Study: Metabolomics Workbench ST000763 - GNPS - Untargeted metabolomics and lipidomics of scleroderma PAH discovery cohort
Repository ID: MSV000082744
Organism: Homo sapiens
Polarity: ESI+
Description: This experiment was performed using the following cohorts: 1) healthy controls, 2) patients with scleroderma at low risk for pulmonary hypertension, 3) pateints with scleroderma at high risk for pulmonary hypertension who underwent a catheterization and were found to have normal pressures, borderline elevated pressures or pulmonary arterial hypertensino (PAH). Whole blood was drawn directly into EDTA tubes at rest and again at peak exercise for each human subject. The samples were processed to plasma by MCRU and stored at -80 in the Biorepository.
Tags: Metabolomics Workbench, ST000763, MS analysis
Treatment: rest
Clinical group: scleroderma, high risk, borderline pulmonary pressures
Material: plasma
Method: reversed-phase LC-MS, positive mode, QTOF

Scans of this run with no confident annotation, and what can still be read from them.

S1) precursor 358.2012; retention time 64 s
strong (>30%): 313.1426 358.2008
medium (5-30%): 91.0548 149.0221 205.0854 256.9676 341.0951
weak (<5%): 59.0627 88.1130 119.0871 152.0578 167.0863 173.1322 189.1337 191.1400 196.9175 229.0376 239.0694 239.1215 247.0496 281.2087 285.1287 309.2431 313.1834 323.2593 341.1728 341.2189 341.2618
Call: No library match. No confident formula. Losses from the precursor: C2H7N to 313.1426. Low-mass fragments fit 173.1322 C13H17+, 91.0548 C7H7+.

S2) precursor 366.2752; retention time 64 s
strong (>30%): 88.1131 [C5H14N+] 100.1131 [C6H14N+] 366.2756 [C18H41NO4P+ (precursor)]
medium (5-30%): 83.0862 [C6H11+] 98.9842 [H4O4P+] 155.0469 [C4H12O4P+] 211.1088 [C8H20O4P+] 265.1479 267.1730 [C12H28O4P+] 279.0936
weak (<5%): 55.0566 88.0769
Call: Best ion formula, uncertain: C18H41NO4P+. (p = 0.69)

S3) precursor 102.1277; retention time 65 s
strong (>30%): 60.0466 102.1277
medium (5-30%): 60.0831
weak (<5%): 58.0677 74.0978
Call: Best ion formula, uncertain: C6H16N+.

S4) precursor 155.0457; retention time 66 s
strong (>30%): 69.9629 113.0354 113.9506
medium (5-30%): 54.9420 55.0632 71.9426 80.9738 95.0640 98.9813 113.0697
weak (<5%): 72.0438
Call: Likely inorganic or metal-containing ion. (p = 0.80)

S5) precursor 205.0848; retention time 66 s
strong (>30%): 149.0226 [C8H5O3+]
medium (5-30%): 84.9962 103.0060 115.0548 [C9H7+] 121.0313 145.0542 163.0659 170.0879 205.0874 [C12H13O3+ (precursor)]
weak (<5%): 116.0573 145.0143
Call: [M+H-H2O]+ of C12H14O4; best candidate, uncertain: Monobutyl phthalate, CCCCOC(=O)c1ccccc1C(=O)O. Likely class: Benzene and substituted derivatives. This scan alone may not settle the call. (p = 0.63).
Possible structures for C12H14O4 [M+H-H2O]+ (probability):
  Monobutyl phthalate, CCCCOC(=O)c1ccccc1C(=O)O 0.63
  Diethyl phthalate, CCOC(=O)c1ccccc1C(=O)OCC 0.03
  other 0.34

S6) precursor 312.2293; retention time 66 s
strong (>30%): 98.9848 [H4O4P+] 155.0461 [C4H12O4P+] 211.1085 [C8H20O4P+] 267.1723 [C12H28O4P+] 312.2310 [C14H35NO4P+ (precursor)]
weak (<5%): 80.9752
Call: C14H35NO4P+; most likely C14H31O4P as [M+NH4]+. No structure assigned. Likely class: Organic phosphoric acids and derivatives. (p = 0.71).
Possible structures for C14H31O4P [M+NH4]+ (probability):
  dibutyl hexyl phosphate, CCCCCCOP(=O)(OCCCC)OCCCC 0.11
  butyl ethyl octyl phosphate, CCCCCCCCOP(=O)(OCC)OCCCC 0.04
  other 0.85

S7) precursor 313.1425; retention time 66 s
strong (>30%): 91.0549 [C7H7+] 149.0230 [C8H5O3+] 313.1440 [C19H21O4+ (precursor)]
medium (5-30%): 98.9843 205.0867 [C12H13O3+] 268.1743
weak (<5%): 155.0473 156.0487 211.1110 212.1124 239.0684 267.1736
Call: [M+H]+ of C19H20O4; probably Benzyl butyl phthalate, CCCCOC(=O)c1ccccc1C(=O)OCc1ccccc1 or a near isomer. Likely class: Benzene and substituted derivatives. (p = 0.89).
Possible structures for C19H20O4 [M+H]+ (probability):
  Benzyl butyl phthalate, CCCCOC(=O)c1ccccc1C(=O)OCc1ccccc1 0.89
  other 0.11

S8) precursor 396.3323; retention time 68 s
strong (>30%): 239.1487 [C10H23O6+] 379.3049 [C20H43O6+] 396.3305 [C20H46NO6+ (precursor)]
medium (5-30%): 88.1139 89.0625 133.0864 [C6H13O3+] 177.1101 185.1904 [C12H25O+] 337.2186
weak (<5%): 71.0899 100.1142 130.1043 130.1561 151.0954 195.1215 196.1422 229.2208 295.2021 336.1192 337.1797 343.2793 361.2340 361.2669 378.2875 379.1885 379.2536
Call: C20H46NO6+; most likely C20H42O6 as [M+NH4]+. No structure assigned. This scan alone may not settle the call. (p = 0.89).
Possible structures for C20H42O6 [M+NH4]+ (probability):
  2-[2-[2-[2-(2-decoxyethoxy)ethoxy]ethoxy]ethoxy]ethanol, CCCCCCCCCCOCCOCCOCCOCCOCCO 0.48
  CC(C)CCCCCCCOCCOCCOCCOCCOCCO 0.07
  CCCCCCC(C)CCOCCOCCOCCOCCOCCO 0.04
  CC(C)CCCC(C)CCOCCOCCOCCOCCOCCO 0.03
  CCCCCCCC(C)COCCOCCOCCOCCOCCO 0.03
  other 0.35

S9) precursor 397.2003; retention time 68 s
strong (>30%): 135.0805 [C9H11O+] 263.1279 [C15H19O4+] 397.2014 [C24H29O5+ (precursor)]
medium (5-30%): 107.0857 [C8H11+] 119.0860 [C9H11+] 133.0643 [C9H9O+] 199.1117 [C14H15O+] 207.1013 [C12H15O3+]
weak (<5%): 69.0359 83.0501 [C5H7O+] 91.0559 95.0503 101.0244 [C4H5O3+] 105.0702 [C8H9+] 111.0442 [C6H7O2+] 113.0606 129.0550 [C6H9O3+] 133.1022 [C10H13+] 142.0782 145.1005 [C11H13+] 149.0964 [C10H13O+] 156.0928 157.1017 [C12H13+] 161.0963 [C11H13O+] 171.1171 [C13H15+] 173.0963 [C12H13O+] 217.1235 [C14H17O2+] 245.1161
Call: Best ion formula, uncertain: C24H29O5+. (p = 0.58).
Possible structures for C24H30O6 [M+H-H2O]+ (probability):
  Dimethyldibenzylidene sorbitol, Cc1ccc(C2OC3COC(c4ccc(C)c(C)c4)OC3C(C(O)CO)O2)cc1C 0.10
  Cc1cc(C)cc(C2OC3COC(c4cc(C)cc(C)c4)OC3C(C(O)CO)O2)c1 0.03
  other 0.87

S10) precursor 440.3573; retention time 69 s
strong (>30%): 273.1483 423.3322 [C22H47O7+] 440.3573 [C22H50NO7+ (precursor)]
medium (5-30%): 89.0619 100.1120 133.0650 [C9H9O+] 133.0862 [C6H13O3+] 283.1750 [C12H27O7+] 289.1431
weak (<5%): 57.0733 71.0873 85.1035 88.1114 102.1240 119.0923 120.0883 123.0818 139.0750 174.1589 177.1077 229.2142 265.1662 273.2387 335.2741 353.1755 387.2932 405.3283 423.2157
Call: [M+NH4]+ of C22H46O7; a weak lead is CCCCCCCCCCOCCOCCOCCOCCOCCOCCO or something close to it. (p = 0.56).
Possible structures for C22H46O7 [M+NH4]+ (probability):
  CCCCCCCCCCOCCOCCOCCOCCOCCOCCO 0.56
  CC(C)CCCCCCCOCCOCCOCCOCCOCCOCCO 0.04
  CCCCCC(CCC)COCCOCCOCCOCCOCCOCCO 0.03
  other 0.37

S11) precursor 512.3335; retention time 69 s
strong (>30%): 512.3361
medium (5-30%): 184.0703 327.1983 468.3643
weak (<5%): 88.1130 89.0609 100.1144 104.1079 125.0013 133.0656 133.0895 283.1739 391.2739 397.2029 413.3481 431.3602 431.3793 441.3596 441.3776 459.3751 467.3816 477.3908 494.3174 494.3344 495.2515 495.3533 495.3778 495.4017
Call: Best ion formula, uncertain: C24H51NO8P+.

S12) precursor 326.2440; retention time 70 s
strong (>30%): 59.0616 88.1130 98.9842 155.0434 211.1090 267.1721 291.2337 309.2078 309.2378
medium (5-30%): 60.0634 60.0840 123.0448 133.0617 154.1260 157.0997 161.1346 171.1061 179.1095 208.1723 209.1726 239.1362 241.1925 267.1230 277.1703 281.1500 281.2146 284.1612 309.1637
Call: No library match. Candidate ion formulas, none certain: C15H37NO4P+ 0.17. Losses from the precursor: C3H9N to 267.1721. Low-mass fragments fit 123.0448 C7H7O2+, 88.1130 C5H14N+.

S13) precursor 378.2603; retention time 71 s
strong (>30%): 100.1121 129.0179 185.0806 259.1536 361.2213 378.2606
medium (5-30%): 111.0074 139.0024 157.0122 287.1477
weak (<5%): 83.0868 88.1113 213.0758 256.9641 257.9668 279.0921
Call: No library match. No confident formula. Low-mass fragments fit 111.0074 C5H3O3+, 100.1121 C6H14N+.

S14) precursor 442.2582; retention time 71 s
strong (>30%): 397.2016 [C24H29O5+] 442.2569 [C26H36NO5+ (precursor)]
medium (5-30%): 119.0852 [C9H11+] 135.0799 [C9H11O+] 207.1013 [C12H15O3+] 263.1267 [C15H19O4+]
weak (<5%): 88.1139 133.0652 [C9H9O+] 199.1141
Call: Best ion formula, uncertain: C26H36NO5+. Another ion of the same compound would help confirm this. (p = 0.71)

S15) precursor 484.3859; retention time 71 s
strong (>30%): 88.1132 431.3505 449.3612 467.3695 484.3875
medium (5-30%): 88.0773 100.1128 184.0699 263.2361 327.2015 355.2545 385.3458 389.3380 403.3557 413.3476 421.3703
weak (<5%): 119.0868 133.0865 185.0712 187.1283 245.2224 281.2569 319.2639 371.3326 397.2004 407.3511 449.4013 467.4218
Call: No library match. No confident formula. Low-mass fragments fit 100.1128 C6H14N+, 88.1132 C5H14N+.

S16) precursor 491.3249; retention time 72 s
strong (>30%): 491.3249 [C24H48N2O6P+ (precursor)]
medium (5-30%): 184.0729 [C5H15NO4P+]
weak (<5%): 59.0615 86.0976 100.1104 104.1067 [C5H14NO+] 125.0026 166.0589 191.1382 [C8H19N2O3+] 333.0608 377.2597 387.2515 417.0940 431.2316 431.2565 [C22H40O6P+] 431.2668 [C21H40N2O5P+] 433.1191 447.3252 473.3530 474.3049
Call: Tentatively the lipid SM 19:2;O2 (C24H47N2O6P, [M+H]+). This scan alone may not settle the call. (p = 0.68)

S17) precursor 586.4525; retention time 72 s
strong (>30%): 586.4496 [C29H64NO10+ (precursor)]
medium (5-30%): 133.0850 [C6H13O3+] 415.2529 [C18H39O10+] 569.4258 [C29H61O10+]
weak (<5%): 89.0615 100.1185 151.0966 177.1105 221.1388 [C10H21O5+] 243.2363 265.1601 283.1664 300.1448 309.1965 327.1921 371.2287 [C16H35O9+] 487.2874 526.3416 527.2213 569.3300 584.5564
Call: [M+NH4]+ of C29H60O10; a weak lead is CCCCCCCCCCCOCCOCCOCCOCCOCCOCCOCCOCCOCCO or something close to it. (p = 0.50).
Possible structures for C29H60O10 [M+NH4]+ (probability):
  CCCCCCCCCCCOCCOCCOCCOCCOCCOCCOCCOCCOCCO 0.24
  CCCCCCCCCC(C)OCCOCCOCCOCCOCCOCCOCCOCCOCCO (in silico) 0.05
  other 0.71

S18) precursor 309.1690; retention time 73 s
strong (>30%): 133.0648 [C9H9O+] 231.1012 [C14H15O3+] 249.1141
medium (5-30%): 119.0848 [C9H11+] 127.0862 131.0857 [C10H11+] 144.0911 159.0819 159.1165 [C12H15+] 187.1074 201.0918 249.1861 267.1092 267.1752 292.2574
weak (<5%): 84.0798 105.0691 109.1021 129.0688 151.0942 156.0737 157.1062 169.1080 172.0880 184.0697 222.0777 240.1089 267.1480
Call: Best ion formula, uncertain: C17H25O5+. This scan alone may not settle the call. (p = 0.73)

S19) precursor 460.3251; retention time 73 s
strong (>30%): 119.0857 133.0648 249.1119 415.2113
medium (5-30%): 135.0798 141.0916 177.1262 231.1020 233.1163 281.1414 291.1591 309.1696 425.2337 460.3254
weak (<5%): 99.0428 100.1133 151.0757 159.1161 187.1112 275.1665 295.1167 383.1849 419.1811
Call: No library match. No confident formula. Low-mass fragments fit 141.0916 C8H13O2+, 119.0857 C9H11+.
